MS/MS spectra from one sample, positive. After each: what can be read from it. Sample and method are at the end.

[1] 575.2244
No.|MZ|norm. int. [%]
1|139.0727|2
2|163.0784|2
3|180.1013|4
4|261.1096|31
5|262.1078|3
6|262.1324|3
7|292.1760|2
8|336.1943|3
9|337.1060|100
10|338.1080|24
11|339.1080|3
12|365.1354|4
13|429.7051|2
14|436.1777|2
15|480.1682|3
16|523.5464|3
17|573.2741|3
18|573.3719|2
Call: Tentative composition C31H36NaO9+. Confidence 0.60. Retention 3.3 min.

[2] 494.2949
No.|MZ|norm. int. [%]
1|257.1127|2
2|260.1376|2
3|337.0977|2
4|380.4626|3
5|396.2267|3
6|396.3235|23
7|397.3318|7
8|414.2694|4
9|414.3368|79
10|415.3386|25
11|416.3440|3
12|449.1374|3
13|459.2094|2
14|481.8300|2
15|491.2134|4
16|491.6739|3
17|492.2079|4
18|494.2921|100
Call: Losses from the precursor: SO3 to 414.3368. Peaks explained: 414.3368 C27H44NO2+, 414.2694 C22H40NO4S+, 396.3235 C27H42NO+. Likely formula C27H43NO5S ([M+H]+, ion C27H44NO5S+). Confidence 0.77. Retention 3.1 min.

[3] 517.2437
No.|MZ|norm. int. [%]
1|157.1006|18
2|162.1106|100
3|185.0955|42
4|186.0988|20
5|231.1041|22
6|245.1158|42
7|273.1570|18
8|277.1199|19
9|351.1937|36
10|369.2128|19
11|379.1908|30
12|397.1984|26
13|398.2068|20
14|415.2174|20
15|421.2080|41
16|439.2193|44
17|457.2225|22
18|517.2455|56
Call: Losses from the precursor: C2H4O2 to 457.2225. Likely formula C28H36O9 ([M+H]+, ion C28H37O9+). A better scan would help confirm this. Confidence 0.90. Retention 3.5 min.

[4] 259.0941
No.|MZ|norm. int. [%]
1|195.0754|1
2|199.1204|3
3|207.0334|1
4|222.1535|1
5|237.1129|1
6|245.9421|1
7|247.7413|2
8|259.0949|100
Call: Tentative composition C13H16NaO4+. A better scan would help confirm this. Retention 3.5 min.

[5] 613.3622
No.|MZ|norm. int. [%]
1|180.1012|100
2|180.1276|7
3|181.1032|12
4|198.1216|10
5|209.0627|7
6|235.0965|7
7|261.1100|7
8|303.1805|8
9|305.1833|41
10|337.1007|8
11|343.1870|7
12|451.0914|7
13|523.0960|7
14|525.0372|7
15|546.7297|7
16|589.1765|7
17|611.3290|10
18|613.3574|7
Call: Tentative composition C33H49N4O7+. A better scan would help confirm this. Confidence 0.69. Retention 3.4 min.

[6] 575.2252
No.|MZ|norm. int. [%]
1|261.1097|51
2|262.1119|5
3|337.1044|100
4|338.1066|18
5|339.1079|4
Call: Tentative composition C31H36NaO9+. Confidence 0.60. Retention 3.4 min.

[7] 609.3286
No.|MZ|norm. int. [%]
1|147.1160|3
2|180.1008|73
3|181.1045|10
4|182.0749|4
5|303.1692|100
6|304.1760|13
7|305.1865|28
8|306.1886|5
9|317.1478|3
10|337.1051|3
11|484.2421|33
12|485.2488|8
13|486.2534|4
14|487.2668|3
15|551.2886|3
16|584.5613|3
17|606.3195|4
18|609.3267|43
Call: Likely formula C33H44N4O7 ([M+H]+, ion C33H45N4O7+). Likely class: Tetrapyrroles and derivatives. A better scan would help confirm this. Confidence 0.76. Retention 3.3 min.
Structure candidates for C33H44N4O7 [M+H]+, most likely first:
- CCC1=C(C)C(Cc2[nH]c(Cc3[nH]c(CC4NC(=O)C(C)=C4CCO)c(C)c3CCC(=O)O)c(CCC(=O)O)c2C)NC1=O 0.22
- CC=C1C(=O)NC(Cc2[nH]c(Cc3[nH]c(=CC4NC(=O)C(C)C4CC)c(=CO)c3CCC(=O)O)c(CCC(=O)O)c2C)C1C 0.03
- CCC1C(=O)NC(Cc2[nH]c(Cc3[nH]c(C=C4NC(=O)C(C)C4CC)c(C)c3CCC(=O)O)c(CCC(=O)O)c2C)C1=CO 0.03
- something else 0.72

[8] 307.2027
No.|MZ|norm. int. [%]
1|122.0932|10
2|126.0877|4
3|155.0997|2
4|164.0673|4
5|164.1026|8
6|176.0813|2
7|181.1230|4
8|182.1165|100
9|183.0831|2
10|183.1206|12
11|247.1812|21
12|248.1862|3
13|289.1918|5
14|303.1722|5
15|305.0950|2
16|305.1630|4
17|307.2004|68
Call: Losses from the precursor: C2H4O2 to 247.1812. Assigned ions: 289.1918 C17H25N2O2+, 247.1812 C15H23N2O+, 182.1165 C10H16NO2+. Likely formula C17H26N2O3 ([M+H]+, ion C17H27N2O3+). Confidence 0.78. Retention 3.2 min.

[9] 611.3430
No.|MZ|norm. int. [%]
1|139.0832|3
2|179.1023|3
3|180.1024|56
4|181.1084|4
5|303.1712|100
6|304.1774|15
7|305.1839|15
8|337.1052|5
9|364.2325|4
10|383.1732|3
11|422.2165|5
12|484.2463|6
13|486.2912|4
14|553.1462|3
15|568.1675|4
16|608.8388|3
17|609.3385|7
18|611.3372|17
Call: Likely formula C33H46N4O7 ([M+H]+, ion C33H47N4O7+). A better scan would help confirm this. Confidence 0.80. Retention 3.3 min.

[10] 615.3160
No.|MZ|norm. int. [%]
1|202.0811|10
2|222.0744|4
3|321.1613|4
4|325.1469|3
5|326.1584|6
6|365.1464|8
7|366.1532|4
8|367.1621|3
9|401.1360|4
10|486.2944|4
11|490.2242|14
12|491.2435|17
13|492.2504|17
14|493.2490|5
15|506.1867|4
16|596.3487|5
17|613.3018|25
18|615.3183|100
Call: Tentative composition C33H44N4NaO6+. Likely class: Tetrapyrroles and derivatives. Confidence 0.64. Retention 3.1 min.
Structure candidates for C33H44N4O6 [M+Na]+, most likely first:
- Urobilinogen, CCC1=C(C)C(Cc2[nH]c(Cc3[nH]c(CC4NC(=O)C(C)=C4CC)c(C)c3CCC(=O)O)c(CCC(=O)O)c2C)NC1=O 0.46
- something else 0.54

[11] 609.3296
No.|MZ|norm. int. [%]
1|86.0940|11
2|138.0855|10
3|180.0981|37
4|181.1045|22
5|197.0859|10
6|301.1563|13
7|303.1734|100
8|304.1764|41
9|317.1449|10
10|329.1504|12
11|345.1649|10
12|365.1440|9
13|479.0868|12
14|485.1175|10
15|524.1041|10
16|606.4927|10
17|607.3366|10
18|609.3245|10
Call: Likely formula C33H44N4O7 ([M+H]+, ion C33H45N4O7+). Likely class: Tetrapyrroles and derivatives. A better scan would help confirm this. Confidence 0.79. Retention 3.2 min.
Structure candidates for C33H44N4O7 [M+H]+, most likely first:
- CCC1=C(C)C(Cc2[nH]c(Cc3[nH]c(CC4NC(=O)C(C)=C4CCO)c(C)c3CCC(=O)O)c(CCC(=O)O)c2C)NC1=O 0.22
- CC=C1C(=O)NC(Cc2[nH]c(Cc3[nH]c(=CC4NC(=O)C(C)C4CC)c(=CO)c3CCC(=O)O)c(CCC(=O)O)c2C)C1C 0.03
- CCC1C(=O)NC(Cc2[nH]c(Cc3[nH]c(C=C4NC(=O)C(C)C4CC)c(C)c3CCC(=O)O)c(CCC(=O)O)c2C)C1=CO 0.03
- something else 0.72

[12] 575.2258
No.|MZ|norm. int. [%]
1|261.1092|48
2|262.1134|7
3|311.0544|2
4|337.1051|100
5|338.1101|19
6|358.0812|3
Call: Tentative composition C31H36NaO9+. Confidence 0.60. Retention 3.4 min.

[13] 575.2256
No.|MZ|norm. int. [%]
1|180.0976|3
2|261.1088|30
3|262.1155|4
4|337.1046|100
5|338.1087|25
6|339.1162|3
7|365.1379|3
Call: Tentative composition C31H36NaO9+. Confidence 0.60. Retention 3.3 min.

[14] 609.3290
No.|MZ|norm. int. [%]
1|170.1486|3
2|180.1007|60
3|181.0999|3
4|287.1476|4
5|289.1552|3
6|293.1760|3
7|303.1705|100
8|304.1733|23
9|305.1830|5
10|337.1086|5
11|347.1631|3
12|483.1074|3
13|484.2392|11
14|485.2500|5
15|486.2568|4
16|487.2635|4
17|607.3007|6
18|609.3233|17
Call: Likely formula C33H44N4O7 ([M+H]+, ion C33H45N4O7+). Likely class: Tetrapyrroles and derivatives. A better scan would help confirm this. Confidence 0.78. Retention 3.2 min.
Structure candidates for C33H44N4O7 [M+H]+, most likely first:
- CCC1=C(C)C(Cc2[nH]c(Cc3[nH]c(CC4NC(=O)C(C)=C4CCO)c(C)c3CCC(=O)O)c(CCC(=O)O)c2C)NC1=O 0.22
- CC=C1C(=O)NC(Cc2[nH]c(Cc3[nH]c(=CC4NC(=O)C(C)C4CC)c(=CO)c3CCC(=O)O)c(CCC(=O)O)c2C)C1C 0.03
- CCC1C(=O)NC(Cc2[nH]c(Cc3[nH]c(C=C4NC(=O)C(C)C4CC)c(C)c3CCC(=O)O)c(CCC(=O)O)c2C)C1=CO 0.03
- something else 0.72

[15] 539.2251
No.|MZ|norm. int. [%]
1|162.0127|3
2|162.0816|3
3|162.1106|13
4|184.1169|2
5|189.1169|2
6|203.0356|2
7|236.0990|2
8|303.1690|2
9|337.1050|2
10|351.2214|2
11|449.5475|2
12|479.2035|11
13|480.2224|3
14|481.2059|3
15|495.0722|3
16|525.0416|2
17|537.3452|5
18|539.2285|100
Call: Losses from the precursor: C2H4O2 to 479.2035. Ion formula C28H36NaO9+; adduct and structure open. This ion alone may not settle the call. Retention 3.5 min.

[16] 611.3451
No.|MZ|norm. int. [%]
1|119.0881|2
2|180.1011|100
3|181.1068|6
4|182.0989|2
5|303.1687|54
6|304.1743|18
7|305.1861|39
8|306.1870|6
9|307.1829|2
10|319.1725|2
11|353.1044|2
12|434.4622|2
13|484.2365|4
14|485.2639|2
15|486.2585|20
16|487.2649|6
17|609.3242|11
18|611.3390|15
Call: Main product ions: 303.1687 C17H23N2O3+, 180.1011 C10H14NO2+. Likely formula C33H46N4O7 ([M+H]+, ion C33H47N4O7+). Likely class: Tetrapyrroles and derivatives. Confidence 0.80. Retention 3.3 min.

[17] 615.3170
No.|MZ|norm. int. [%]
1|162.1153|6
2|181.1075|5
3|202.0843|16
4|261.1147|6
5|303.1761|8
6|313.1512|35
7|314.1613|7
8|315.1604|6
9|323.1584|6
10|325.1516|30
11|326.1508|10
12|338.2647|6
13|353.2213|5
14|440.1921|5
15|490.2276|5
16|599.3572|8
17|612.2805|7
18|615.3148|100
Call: Likely formula C33H44N4O6 ([M+Na]+, ion C33H44N4NaO6+). This ion alone may not settle the call. Confidence 0.78. Retention 3.7 min.

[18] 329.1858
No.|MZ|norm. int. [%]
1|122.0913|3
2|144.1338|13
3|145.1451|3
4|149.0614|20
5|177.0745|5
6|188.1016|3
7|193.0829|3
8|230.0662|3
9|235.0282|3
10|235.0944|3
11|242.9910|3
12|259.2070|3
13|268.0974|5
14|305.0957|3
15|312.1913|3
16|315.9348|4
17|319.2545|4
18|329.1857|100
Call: Tentative composition C17H26N2NaO3+. This ion alone may not settle the call. Retention 3.2 min.

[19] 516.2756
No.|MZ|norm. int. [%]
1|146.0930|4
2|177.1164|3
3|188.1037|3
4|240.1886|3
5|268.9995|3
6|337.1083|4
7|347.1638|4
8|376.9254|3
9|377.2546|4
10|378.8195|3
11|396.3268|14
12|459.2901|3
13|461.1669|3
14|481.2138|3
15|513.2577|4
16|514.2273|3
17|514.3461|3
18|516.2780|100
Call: Tentative composition C27H43NNaO5S+. This ion alone may not settle the call. Retention 3.1 min.

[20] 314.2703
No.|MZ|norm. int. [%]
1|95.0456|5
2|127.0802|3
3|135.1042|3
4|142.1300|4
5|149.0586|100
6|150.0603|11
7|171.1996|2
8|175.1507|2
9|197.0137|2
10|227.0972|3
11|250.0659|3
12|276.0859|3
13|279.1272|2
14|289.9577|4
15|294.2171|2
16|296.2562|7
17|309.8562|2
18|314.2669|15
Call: Ion formula C18H36NO3+; adduct and structure open. A better scan would help confirm this. Retention 3.6 min.

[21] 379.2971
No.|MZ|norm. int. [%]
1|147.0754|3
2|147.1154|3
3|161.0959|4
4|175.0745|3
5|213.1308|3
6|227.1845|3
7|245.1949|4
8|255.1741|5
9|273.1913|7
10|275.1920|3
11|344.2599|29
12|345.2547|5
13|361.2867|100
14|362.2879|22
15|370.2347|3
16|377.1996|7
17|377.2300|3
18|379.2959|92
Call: Losses from the precursor: H2O to 361.2867, H2O + NH3 to 344.2599. Main product ions: 361.2867 C22H37N2O2+, 345.2547 C21H33N2O2+, 344.2599 C22H34NO2+, 161.0959 C11H13O+. Likely formula C22H38N2O3 ([M+H]+, ion C22H39N2O3+). Confidence 0.82. Retention 3.5 min.

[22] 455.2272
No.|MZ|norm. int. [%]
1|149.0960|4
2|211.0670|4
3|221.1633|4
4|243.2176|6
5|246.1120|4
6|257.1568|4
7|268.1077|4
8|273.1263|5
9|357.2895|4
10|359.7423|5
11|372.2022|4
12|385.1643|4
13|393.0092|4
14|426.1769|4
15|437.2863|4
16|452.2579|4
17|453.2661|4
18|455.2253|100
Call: Ion formula C21H36NaO9+; adduct and structure open. This ion alone may not settle the call. Retention 3.5 min.

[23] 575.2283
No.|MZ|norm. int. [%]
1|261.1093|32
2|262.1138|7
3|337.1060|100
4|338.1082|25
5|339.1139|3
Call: Tentative composition C31H36NaO9+. Confidence 0.60. Retention 3.4 min.

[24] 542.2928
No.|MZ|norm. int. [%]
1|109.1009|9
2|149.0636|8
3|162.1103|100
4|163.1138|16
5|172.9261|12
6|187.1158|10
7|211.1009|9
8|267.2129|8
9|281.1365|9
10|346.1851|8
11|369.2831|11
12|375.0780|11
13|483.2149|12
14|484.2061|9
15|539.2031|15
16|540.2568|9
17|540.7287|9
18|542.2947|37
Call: Losses from the precursor: C3H9N to 483.2149. Fragments with one fitting formula: 109.1009 C8H13+. No formula scored well. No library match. Retention 3.7 min.

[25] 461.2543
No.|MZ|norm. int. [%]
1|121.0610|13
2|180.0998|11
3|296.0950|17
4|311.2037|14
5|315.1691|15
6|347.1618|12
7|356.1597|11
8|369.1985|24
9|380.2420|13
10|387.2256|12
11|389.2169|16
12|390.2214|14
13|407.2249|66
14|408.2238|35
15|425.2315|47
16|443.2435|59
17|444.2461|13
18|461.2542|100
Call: Losses from the precursor: H2O to 443.2435, 2 H2O to 425.2315. Tentative composition C26H37O7+. A better scan would help confirm this. Retention 3.4 min.

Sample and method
Source: Homo sapiens
Acquired on: maXis
Material: feces
Clinical group: healthy
Project: DrugMetabolism
Keywords: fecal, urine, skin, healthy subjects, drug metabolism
